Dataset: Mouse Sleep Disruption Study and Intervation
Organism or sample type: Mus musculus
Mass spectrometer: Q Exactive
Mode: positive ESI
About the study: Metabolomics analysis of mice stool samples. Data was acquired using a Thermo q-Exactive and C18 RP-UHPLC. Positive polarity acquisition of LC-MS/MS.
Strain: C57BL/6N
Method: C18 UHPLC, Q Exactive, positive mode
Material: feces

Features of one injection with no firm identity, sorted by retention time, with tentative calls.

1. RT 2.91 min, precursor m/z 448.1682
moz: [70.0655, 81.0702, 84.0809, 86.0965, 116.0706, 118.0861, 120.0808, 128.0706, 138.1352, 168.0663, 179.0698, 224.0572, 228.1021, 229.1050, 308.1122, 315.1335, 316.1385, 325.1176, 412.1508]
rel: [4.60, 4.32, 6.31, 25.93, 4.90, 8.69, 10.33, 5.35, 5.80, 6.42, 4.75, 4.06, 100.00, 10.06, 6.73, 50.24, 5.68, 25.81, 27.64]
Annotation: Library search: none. Formula: undetermined. By mass alone: 168.0663 C8H10NO3+, 120.0808 C8H10N+, 118.0861 C5H12NO2+, 86.0965 C5H12N+, 84.0809 C5H10N+.

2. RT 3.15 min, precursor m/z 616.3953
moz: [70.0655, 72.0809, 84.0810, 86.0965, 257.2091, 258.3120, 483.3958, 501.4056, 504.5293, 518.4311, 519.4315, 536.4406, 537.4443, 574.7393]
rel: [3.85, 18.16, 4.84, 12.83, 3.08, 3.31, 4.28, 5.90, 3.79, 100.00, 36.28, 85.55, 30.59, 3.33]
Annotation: Ion C31H58N3O7S+, likely [M+H]+ of C31H57N3O7S; structure open. Likely class: Steroids and steroid derivatives.
Ranked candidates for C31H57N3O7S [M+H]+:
  7% CC(CCC(=O)NCCCCNCCCN)C1CCC2C3C(O)CC4CC(OS(=O)(=O)O)CCC4(C)C3CC(O)C12C (in silico)
  7% CC(CCC(=O)NCCCNCCCCN)C1CCC2C3C(O)CC4CC(OS(=O)(=O)O)CCC4(C)C3CC(O)C12C (in silico)
  86% none of these
Annotated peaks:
  72.0809 C4H10N+
  84.0810 C5H10N+
  86.0965 C5H12N+
  483.3958 C28H55N2O2S+
  501.4056 C28H57N2O3S+
  518.4311 C31H56N3O3+
  536.4406 C31H58N3O4+

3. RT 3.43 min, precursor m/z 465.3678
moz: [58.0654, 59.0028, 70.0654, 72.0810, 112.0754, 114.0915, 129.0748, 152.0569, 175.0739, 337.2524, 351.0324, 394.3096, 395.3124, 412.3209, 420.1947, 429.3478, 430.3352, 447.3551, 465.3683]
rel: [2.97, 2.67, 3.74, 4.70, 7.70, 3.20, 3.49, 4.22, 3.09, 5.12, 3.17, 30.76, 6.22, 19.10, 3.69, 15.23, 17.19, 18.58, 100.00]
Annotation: [M+H]+ of C27H48N2O4; probably 1,3-diaminopropane-CA, CC(CCC(=O)NCCCN)C1CCC2C3C(O)CC4CC(O)CCC4(C)C3CC(O)C12C or a near isomer. Likely class: Steroids and steroid derivatives.
Ranked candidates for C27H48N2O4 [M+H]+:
  34% 1,3-diaminopropane-CA, CC(CCC(=O)NCCCN)C1CCC2C3C(O)CC4CC(O)CCC4(C)C3CC(O)C12C
  3% CC(CCC(=O)NCCCN)C1CCC2C3C(O)C(O)C4CC(O)CCC4(C)C3CCC12C (in silico)
  63% none of these
Annotated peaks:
  58.0654 C3H8N+
  70.0654 C4H8N+
  72.0810 C4H10N+
  112.0754 C6H10NO+
  114.0915 C6H12NO+
  337.2524 C24H33O+
  394.3096 C27H40NO+
  412.3209 C27H42NO2+
  429.3478 C27H45N2O2+
  465.3683 C27H49N2O4+ precursor

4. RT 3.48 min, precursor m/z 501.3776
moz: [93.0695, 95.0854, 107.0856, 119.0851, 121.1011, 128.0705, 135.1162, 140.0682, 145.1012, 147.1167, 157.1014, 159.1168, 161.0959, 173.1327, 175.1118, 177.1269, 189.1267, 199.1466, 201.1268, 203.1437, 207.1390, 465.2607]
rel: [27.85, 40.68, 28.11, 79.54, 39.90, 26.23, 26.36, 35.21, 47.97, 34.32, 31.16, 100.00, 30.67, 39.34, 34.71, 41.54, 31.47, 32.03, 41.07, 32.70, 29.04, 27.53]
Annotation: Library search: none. Formula: undetermined. By mass alone: 173.1327 C13H17+, 159.1168 C12H15+, 157.1014 C12H13+, 147.1167 C11H15+, 145.1012 C11H13+, 135.1162 C10H15+, 121.1011 C9H13+, 119.0851 C9H11+, 107.0856 C8H11+, 95.0854 C7H11+, 93.0695 C7H9+.

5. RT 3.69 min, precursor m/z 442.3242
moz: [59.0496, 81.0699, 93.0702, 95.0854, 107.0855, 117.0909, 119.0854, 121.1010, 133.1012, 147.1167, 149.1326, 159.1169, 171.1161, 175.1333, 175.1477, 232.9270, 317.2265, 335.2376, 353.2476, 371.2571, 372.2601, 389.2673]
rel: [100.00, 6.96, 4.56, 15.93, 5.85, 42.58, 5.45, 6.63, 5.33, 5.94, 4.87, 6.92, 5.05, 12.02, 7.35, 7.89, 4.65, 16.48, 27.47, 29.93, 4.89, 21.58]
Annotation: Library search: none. Formula: undetermined. By mass alone: 171.1161 C13H15+, 159.1169 C12H15+, 147.1167 C11H15+, 133.1012 C10H13+, 121.1010 C9H13+, 119.0854 C9H11+, 107.0855 C8H11+, 95.0854 C7H11+, 81.0699 C6H9+, 59.0496 C3H7O+.

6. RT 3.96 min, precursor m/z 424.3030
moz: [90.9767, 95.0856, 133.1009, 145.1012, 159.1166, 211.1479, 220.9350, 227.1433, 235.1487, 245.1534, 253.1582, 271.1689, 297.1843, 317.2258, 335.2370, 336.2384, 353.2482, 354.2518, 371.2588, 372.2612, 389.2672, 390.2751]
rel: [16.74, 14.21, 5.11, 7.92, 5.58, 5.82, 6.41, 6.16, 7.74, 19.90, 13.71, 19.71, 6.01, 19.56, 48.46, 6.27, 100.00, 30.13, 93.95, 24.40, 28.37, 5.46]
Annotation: [M+NH4]+ of C24H38O5; probably 3-Dehydrocholic acid, CC(CCC(=O)O)C1CCC2C3C(O)CC4CC(=O)CCC4(C)C3CC(O)C12C or a near isomer. Likely class: Steroids and steroid derivatives.
Ranked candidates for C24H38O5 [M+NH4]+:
  38% 3-Dehydrocholic acid, CC(CCC(=O)O)C1CCC2C3C(O)CC4CC(=O)CCC4(C)C3CC(O)C12C
  62% none of these
Annotated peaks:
  95.0856 C7H11+
  133.1009 C10H13+
  145.1012 C11H13+
  159.1166 C12H15+
  211.1479 C16H19+
  227.1433 C16H19O+
  335.2370 C24H31O+
  353.2482 C24H33O2+
  371.2588 C24H35O3+
  389.2672 C24H37O4+

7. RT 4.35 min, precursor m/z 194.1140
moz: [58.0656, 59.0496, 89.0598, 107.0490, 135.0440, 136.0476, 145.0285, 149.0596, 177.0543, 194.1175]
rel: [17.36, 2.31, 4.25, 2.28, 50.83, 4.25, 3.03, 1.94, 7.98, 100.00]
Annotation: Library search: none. Formula: undetermined. By mass alone: 89.0598 C4H9O2+, 58.0656 C3H8N+.

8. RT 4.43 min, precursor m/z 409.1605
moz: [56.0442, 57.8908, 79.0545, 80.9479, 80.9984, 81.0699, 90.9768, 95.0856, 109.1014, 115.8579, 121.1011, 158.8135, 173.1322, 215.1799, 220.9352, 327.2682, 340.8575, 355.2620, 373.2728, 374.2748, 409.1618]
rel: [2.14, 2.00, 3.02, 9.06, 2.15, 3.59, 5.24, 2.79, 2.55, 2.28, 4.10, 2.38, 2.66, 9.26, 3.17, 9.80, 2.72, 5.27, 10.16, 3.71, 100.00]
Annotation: Tentative composition C22H26NaO6+. Another ion of the same compound would help confirm this.

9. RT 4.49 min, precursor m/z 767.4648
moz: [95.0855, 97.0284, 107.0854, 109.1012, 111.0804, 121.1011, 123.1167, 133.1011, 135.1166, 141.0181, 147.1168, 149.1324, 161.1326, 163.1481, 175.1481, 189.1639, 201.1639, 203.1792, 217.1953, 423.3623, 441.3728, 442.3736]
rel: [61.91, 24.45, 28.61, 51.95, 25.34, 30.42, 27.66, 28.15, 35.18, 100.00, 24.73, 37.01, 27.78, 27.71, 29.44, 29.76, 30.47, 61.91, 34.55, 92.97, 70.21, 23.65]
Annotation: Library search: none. Formula: undetermined. By mass alone: 163.1481 C12H19+, 161.1326 C12H17+, 149.1324 C11H17+, 147.1168 C11H15+, 135.1166 C10H15+, 133.1011 C10H13+, 123.1167 C9H15+, 121.1011 C9H13+, 109.1012 C8H13+, 107.0854 C8H11+, 95.0855 C7H11+.

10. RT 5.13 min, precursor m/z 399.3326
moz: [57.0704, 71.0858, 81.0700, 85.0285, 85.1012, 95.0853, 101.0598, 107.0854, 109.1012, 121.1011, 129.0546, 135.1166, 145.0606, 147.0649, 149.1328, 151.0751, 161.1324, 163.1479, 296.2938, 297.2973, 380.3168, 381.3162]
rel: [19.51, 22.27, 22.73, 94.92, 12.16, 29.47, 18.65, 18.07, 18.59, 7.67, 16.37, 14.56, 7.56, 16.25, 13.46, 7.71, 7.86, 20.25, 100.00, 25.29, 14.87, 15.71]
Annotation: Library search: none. Candidate ion formulas, none certain: C21H43N4O3+ (86% of fragment height). By mass alone: 163.1479 C12H19+, 161.1324 C12H17+, 149.1328 C11H17+, 145.0606 C5H9N2O3+, 135.1166 C10H15+, 121.1011 C9H13+, 109.1012 C8H13+, 107.0854 C8H11+, 95.0853 C7H11+, 85.1012 C6H13+, 85.0285 C4H5O2+, 81.0700 C6H9+, 71.0858 C5H11+, 57.0704 C4H9+.
